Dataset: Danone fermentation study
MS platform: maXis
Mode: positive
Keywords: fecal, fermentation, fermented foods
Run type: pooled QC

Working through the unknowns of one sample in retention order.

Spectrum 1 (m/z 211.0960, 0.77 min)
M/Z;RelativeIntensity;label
149.0599;100;C9H9O2+ (C2H6O2 lost)
105.0342;48;C7H5O+
176.9797;18;
163.9426;8;
181.9568;8;
94.0728;8;
193.9333;8;
180.2159;6;
188.9212;6;
121.0676;6;
84.9582;5;
153.0894;5;
186.9107;5;
186.9287;5;
What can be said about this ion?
Tentatively 2-(2-Hydroxyethoxy)ethyl benzoate, O=C(OCCOCCO)c1ccccc1 (C11H14O4, [M+H]+). This scan alone may not settle the call.
Ranked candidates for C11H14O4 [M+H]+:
  2-(2-Hydroxyethoxy)ethyl benzoate, O=C(OCCOCCO)c1ccccc1: 0.52
  none of these: 0.48

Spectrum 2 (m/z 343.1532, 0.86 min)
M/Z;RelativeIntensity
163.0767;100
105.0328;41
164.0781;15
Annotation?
Best ion formula, uncertain: C20H23O5+. This scan alone may not settle the call.

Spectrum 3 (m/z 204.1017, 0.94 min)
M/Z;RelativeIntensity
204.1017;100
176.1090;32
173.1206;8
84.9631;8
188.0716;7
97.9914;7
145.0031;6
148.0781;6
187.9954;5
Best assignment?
Composition C12H14NO2+; not identified further. This scan alone may not settle the call.

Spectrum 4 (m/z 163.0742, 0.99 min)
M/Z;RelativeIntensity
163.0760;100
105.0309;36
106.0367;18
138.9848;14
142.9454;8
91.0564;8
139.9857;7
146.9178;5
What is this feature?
Best ion formula, uncertain: C10H11O2+. This scan alone may not settle the call.

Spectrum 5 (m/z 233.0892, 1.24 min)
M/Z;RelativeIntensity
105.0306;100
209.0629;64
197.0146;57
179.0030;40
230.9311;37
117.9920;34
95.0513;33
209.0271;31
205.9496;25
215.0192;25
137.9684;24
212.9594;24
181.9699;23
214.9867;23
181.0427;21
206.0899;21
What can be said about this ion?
Best ion formula, uncertain: C10H14N2NaO3+. This ion alone may not settle the call.

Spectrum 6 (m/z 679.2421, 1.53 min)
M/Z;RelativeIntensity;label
365.1353;100;
337.1045;76;
366.1398;33;
351.1596;7;
338.1107;7;
523.0846;5;
590.4167;5;
480.0981;5;C27H18N3O4S+
365.0832;4;
526.0265;4;
544.7402;4;
624.3737;4;
Which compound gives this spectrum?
Best ion formula, uncertain: C35H35N8O5S+. This scan alone may not settle the call.
Ranked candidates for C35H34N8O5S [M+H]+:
  [C-]#[N+]C(=Cc1cc2c(s1)-c1ccc(N(C)CCOC(=O)NCc3ccc(COc4nc(N)nc5nc[nH]c45)cc3)cc1C2(C)C)C(=O)OC: 0.19
  COC(=O)C(C#N)=Cc1cc2c(s1)-c1ccc(N(C)CCOC(=O)NCc3ccc(COc4nc(N)nc5nc[nH]c45)cc3)cc1C2(C)C: 0.07
  none of these: 0.74

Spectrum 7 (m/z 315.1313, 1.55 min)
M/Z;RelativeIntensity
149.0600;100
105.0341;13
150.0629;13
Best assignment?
Tentative formulas, best first: C10H24N2O7P+, score 0.09.

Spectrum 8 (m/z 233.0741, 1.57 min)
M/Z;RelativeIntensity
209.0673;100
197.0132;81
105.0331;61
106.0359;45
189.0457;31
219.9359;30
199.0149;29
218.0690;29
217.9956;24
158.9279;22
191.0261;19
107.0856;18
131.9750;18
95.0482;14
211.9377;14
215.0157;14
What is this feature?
Losses from the precursor: C3H6 to 191.0261. Small ions: 107.0856 C8H11+.

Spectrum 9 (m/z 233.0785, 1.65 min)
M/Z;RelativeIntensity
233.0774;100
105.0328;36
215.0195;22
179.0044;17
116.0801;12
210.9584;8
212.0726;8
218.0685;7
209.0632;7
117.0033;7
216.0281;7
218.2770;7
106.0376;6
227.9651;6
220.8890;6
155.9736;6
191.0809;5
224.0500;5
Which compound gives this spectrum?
Composition C11H14NaO4+; not identified further. This ion alone may not settle the call.

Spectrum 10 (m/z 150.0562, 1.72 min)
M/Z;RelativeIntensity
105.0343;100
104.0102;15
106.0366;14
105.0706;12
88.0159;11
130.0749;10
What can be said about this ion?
Losses from the precursor: CH3NO to 105.0343.

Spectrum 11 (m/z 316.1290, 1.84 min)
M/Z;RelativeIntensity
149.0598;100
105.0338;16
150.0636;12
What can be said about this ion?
Tentative formulas, best first: C16H18N3O4+, score 0.87. If right, neutral C16H17N3O4, [M+H]+. Under C16H18N3O4+: fragment formulas: 149.0598 C9H9O2+, 105.0338 C7H5O+.

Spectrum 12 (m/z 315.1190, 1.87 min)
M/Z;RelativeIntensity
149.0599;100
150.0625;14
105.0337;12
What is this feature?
Tentative formulas, best first: C13H19N2O7+, score 0.45.

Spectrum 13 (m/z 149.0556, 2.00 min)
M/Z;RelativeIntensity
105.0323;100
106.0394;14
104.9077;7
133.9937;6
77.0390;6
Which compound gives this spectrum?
Small ions: 106.0394 C5H4N3+.

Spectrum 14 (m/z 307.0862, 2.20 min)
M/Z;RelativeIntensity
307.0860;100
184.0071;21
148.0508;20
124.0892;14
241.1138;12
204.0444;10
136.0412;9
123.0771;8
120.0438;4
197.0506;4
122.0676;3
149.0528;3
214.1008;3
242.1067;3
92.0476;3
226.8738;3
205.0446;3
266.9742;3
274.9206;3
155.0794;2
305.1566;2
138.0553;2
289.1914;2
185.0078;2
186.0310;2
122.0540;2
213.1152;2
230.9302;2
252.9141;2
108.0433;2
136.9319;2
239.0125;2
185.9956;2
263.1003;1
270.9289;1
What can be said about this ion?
Composition C13H15N4O3S+; not identified further. This scan alone may not settle the call.

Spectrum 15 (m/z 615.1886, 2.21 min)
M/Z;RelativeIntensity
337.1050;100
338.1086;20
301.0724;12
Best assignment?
Not annotated.
